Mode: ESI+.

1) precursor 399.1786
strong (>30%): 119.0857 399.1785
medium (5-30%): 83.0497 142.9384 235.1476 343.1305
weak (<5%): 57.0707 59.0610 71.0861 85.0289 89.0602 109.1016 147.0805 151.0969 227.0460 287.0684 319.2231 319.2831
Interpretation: Fragments with one fitting formula: 147.0805 C10H11O+, 119.0857 C9H11+, 109.1016 C8H13+, 89.0602 C4H9O2+, 85.0289 C4H5O2+, 83.0497 C5H7O+, 59.0610 C2H7N2+. No formula scored well. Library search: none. tR 2.6 min.

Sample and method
Organism or sample type: Homo sapiens
MS platform: Q-Exactive MS
Study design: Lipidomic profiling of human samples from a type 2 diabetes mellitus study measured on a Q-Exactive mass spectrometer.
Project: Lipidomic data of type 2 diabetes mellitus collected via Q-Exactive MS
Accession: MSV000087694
